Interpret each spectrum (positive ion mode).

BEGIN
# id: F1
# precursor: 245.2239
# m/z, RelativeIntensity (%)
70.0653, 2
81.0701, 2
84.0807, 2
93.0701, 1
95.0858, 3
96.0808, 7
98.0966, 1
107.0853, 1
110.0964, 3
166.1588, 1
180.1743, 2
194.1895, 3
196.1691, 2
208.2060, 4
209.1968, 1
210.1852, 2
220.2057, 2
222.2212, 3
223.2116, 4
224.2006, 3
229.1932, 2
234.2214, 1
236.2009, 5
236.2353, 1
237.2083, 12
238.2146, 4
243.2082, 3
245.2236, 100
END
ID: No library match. Formula: undetermined. Small ions: 98.0966 C6H12N+, 95.0858 C7H11+, 84.0807 C5H10N+, 81.0701 C6H9+, 70.0653 C4H8N+. RT 6.3 min.

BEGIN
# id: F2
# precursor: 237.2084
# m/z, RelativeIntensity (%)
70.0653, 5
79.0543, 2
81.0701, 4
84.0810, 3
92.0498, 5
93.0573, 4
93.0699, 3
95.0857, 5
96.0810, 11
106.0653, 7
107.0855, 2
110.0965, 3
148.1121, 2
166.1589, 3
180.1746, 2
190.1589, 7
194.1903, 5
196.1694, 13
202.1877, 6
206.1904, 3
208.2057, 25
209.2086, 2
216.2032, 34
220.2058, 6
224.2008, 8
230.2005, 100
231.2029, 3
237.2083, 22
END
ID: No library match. Formula: undetermined. Small ions: 106.0653 C7H8N+, 96.0810 C6H10N+. RT 6.4 min.

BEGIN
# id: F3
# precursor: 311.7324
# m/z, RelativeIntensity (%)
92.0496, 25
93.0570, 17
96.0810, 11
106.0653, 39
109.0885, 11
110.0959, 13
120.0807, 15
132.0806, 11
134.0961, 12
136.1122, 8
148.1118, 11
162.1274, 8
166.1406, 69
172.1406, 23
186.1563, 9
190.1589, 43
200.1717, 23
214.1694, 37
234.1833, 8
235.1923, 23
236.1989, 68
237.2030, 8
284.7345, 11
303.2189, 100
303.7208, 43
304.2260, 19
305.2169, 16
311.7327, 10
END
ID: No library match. Formula: undetermined. Small ions: 110.0959 C7H12N+, 106.0653 C7H8N+, 96.0810 C6H10N+, 92.0496 C6H6N+. RT 6.4 min.

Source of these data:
Organism or sample type: Xestospongia (sponge)
Setting: Solomon Islands
Method: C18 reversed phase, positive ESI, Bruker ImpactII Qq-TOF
Material: frozen sponge tissue
Extract: dichloromethane-methanol (1:1)
Title: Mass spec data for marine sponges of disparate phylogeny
